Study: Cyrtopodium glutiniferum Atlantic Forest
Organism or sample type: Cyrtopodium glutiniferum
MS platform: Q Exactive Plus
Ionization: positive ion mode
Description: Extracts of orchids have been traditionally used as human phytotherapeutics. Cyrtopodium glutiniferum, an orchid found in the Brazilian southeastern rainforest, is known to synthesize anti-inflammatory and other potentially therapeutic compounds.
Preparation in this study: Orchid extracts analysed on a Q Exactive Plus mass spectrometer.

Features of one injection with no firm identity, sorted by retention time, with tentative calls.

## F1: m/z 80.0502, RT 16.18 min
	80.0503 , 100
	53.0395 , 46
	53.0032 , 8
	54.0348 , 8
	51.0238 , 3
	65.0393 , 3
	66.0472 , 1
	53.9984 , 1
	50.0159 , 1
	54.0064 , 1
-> Losses from the precursor: HCN to 53.0395. Small ions: 65.0393 C5H5+.

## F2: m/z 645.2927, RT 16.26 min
	613.2672 , 100
	645.2847 , 48
	337.1200 , 44 "C19H17N2O4+"
	285.1244 , 44 "C16H17N2O3+"
	614.2696 , 38
	297.1245 , 36 "C17H17N2O3+"
	136.0760 , 27 "C8H10NO+"
	166.0860 , 23 "C7H10N4O+•"
	279.1136 , 13 "C17H15N2O2+"
	204.0664 , 12 "C11H10NO3+"
-> C35H41N4O8+; most likely C35H40N4O8 as [M+H]+. No structure assigned. Class: Tetrapyrroles and derivatives. Confidence 0.97.
Candidates for C35H40N4O8 [M+H]+, with the chance of each: 30% C=CC1=C(C)C(Cc2[nH]c(C3c4[nH]c(Cc5[nH]c(C=O)c(C)c5CCO)c(C)c4C(=O)C3C(=O)OC)c(CCC(=O)O)c2C)NC1=O; 70% not listed

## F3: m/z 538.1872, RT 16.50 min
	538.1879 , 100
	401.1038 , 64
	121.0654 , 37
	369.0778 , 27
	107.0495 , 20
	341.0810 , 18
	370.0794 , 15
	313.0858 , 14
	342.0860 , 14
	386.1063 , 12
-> Small ions: 121.0654 C8H9O+, 107.0495 C7H7O+.

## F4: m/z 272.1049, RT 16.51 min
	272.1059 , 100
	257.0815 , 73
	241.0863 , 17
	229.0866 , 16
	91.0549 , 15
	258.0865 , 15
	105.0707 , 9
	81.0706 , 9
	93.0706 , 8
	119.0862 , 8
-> Small ions: 119.0862 C9H11+, 105.0707 C8H9+, 93.0706 C7H9+, 91.0549 C7H7+, 81.0706 C6H9+.

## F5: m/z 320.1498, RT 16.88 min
	91.0550 , 100 "C7H7+"
	58.0660 , 15 "C3H8N+"
	95.0860 , 13 "C7H11+"
	69.0706 , 12 "C5H9+"
	228.2337 , 12
	111.0445 , 10 "C6H7O2+"
	133.1008 , 10
	81.0704 , 10 "C6H9+"
	90.9772 , 9
	109.1014 , 8 "C8H13+"
-> C17H22NO5+; most likely C17H21NO5 as [M+H]+. No structure assigned. Confidence 0.72.

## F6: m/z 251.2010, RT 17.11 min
	95.0863 , 100 "C7H11+"
	81.0707 , 74 "C6H9+"
	251.2015 , 71 "precursor"
	215.0818 , 43
	98.9848 , 39
	67.0551 , 39 "C5H7+"
	233.0931 , 38
	109.1016 , 35 "C8H13+"
	121.1017 , 32 "C9H13+"
	173.0719 , 28
-> The ion is C16H27O2+. A better scan would help confirm this. Confidence 0.98.

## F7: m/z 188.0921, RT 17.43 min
	188.0919 , 100 "precursor"
	106.9052 , 62
	81.0342 , 61 "C5H5O+"
	170.0815 , 47 "C8H12NO3+ loss of H2O"
	128.0709 , 39 "C6H10NO2+ loss of C2H4O2"
	142.0864 , 30 "C7H12NO2+ loss of CH2O2"
	88.0223 , 28
	160.0760 , 23
	94.0658 , 21 "C6H8N+ loss of C2H6O4"
	161.0716 , 19
-> The ion is C8H14NO4+. Confidence 0.98.

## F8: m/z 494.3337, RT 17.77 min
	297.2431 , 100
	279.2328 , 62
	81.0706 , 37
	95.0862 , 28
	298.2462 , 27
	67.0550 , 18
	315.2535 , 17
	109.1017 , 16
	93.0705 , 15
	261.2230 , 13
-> C24H48NO9+; most likely C24H44O9 as [M+NH4]+. No structure assigned.

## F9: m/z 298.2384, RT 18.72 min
	90.0557 , 100 "C3H8NO2+"
	298.2386 , 21 "precursor"
	81.0705 , 19 "C6H9+"
	69.0708 , 18 "C5H9+"
	130.9390 , 17
	67.0552 , 15 "C5H7+"
	280.2381 , 14
	95.0861 , 12 "C7H11+"
	109.1017 , 12 "C8H13+"
	225.0553 , 11
-> C17H32NO3+; most likely C17H31NO3 as [M+H]+. No structure assigned. Class: Carboxylic acids and derivatives. Confidence 0.84.

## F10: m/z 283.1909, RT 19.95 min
	89.0605 , 100
	114.9620 , 79
	265.1805 , 62 "C16H25O3+ loss of H2O"
	133.0864 , 43
	171.0242 , 28
	95.0860 , 21 "C7H11+"
	81.0704 , 18 "C6H9+"
	147.0441 , 16 "C9H7O2+"
	109.0651 , 16 "C7H9O+"
	239.1490 , 15
-> C16H27O4+; most likely C16H26O4 as [M+H]+. No structure assigned. Confidence 0.85.

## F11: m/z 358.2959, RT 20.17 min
	295.2273 , 100
	106.0505 , 88 "C3H8NO3+"
	60.0453 , 59 "C2H6NO+"
	81.0706 , 48 "C6H9+"
	95.0861 , 47 "C7H11+"
	277.2168 , 41
	109.1016 , 34 "C8H13+"
	340.2498 , 33
	296.2310 , 32
	67.0550 , 29 "C5H7+"
-> The ion is C20H40NO4+. Class: Carboxylic acids and derivatives. Confidence 1.00.

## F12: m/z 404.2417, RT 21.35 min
	404.2421 , 100 "precursor"
	128.0324 , 11 "C3H7NNaO3+"
	386.2315 , 9 "C21H33NNaO4+ loss of H2O"
	80.9486 , 3
	135.1181 , 3 "C10H15+"
	299.1990 , 3 "C18H28NaO2+"
	332.9982 , 2
	191.7884 , 2
	93.9011 , 2
	277.2147 , 2 "C16H30NaO2+"
-> Ion formula probably C21H35NNaO5+. Confidence 0.52.

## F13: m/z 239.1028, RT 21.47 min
	100.1129 , 100
	83.0864 , 62 "C6H11+"
	81.0343 , 53 "C5H5O+"
	96.0814 , 25 "C6H10N+"
	223.1086 , 22
	224.0921 , 20
	110.0607 , 17 "C6H8NO+"
	85.0655 , 17 "C5H9O+"
	177.1026 , 16 "C10H13N2O+ loss of CH2O3"
	135.0555 , 16 "C7H7N2O+"
-> Ion formula probably C11H15N2O4+. The call may need more than this one scan. Confidence 0.52.

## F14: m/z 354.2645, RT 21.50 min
	103.0761 , 100 "C5H11O2+"
	59.0500 , 39 "C3H7O+"
	291.1965 , 35 "C18H27O3+ loss of C2H9NO"
	95.0861 , 27 "C7H11+"
	81.0706 , 13 "C6H9+"
	67.0552 , 12 "C5H7+"
	93.0707 , 11 "C7H9+"
	89.0603 , 11
	87.0447 , 11 "C4H7O2+"
	107.0857 , 10 "C8H11+"
-> C20H36NO4+; most likely C20H32O4 as [M+NH4]+. No structure assigned. Confidence 0.79.

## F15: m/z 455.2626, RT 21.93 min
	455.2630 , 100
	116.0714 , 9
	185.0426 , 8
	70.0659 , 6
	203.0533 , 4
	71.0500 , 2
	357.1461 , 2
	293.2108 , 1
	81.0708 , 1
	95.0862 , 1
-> Losses from the precursor: C6H10O5 to 293.2108. Small ions: 116.0714 C5H10NO2+, 95.0862 C7H11+, 81.0708 C6H9+, 71.0500 C4H7O+, 70.0659 C4H8N+.
